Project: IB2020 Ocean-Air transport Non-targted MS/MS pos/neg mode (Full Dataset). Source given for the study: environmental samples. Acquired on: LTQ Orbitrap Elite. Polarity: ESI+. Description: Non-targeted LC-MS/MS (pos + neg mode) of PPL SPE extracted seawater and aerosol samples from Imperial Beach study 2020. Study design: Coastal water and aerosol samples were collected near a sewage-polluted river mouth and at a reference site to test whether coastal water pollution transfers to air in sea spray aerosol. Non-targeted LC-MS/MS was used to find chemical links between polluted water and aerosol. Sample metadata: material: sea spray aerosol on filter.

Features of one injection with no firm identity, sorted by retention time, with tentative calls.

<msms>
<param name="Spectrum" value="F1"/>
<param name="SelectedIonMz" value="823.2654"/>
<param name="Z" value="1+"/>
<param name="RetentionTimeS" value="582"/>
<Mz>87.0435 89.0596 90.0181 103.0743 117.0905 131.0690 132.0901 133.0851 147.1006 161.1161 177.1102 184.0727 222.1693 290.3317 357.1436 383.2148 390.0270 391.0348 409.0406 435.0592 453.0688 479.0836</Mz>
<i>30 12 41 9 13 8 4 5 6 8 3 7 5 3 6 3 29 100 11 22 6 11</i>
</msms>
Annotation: Small ions: 161.1161 C8H17O3+, 147.1006 C7H15O3+, 117.0905 C6H13O2+, 89.0596 C4H9O2+, 87.0435 C4H7O2+. No confident formula. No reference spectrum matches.

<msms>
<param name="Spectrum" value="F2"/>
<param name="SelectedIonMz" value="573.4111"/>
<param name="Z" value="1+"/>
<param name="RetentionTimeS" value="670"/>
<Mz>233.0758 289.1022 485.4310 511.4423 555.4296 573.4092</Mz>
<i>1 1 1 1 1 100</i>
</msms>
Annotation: Ion formula probably C33H58NaO6+.

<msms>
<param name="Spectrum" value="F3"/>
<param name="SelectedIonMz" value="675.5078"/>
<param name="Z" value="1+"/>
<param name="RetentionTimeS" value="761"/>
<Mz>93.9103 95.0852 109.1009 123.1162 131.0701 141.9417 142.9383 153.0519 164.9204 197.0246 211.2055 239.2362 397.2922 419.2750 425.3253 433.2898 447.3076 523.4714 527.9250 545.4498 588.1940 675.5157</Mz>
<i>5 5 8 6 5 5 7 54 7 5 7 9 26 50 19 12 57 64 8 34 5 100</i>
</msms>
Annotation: Small ions: 131.0701 C6H11O3+, 123.1162 C9H15+, 109.1009 C8H13+, 95.0852 C7H11+. No confident formula. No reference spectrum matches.

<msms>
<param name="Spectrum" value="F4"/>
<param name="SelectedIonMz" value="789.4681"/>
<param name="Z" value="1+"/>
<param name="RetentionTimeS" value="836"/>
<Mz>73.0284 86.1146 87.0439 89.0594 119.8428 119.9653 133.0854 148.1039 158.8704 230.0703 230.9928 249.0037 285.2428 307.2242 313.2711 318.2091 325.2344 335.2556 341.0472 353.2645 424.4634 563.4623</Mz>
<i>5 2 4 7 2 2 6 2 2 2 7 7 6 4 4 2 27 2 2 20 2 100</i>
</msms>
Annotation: Small ions: 133.0854 C6H13O3+, 89.0594 C4H9O2+. No confident formula. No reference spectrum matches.
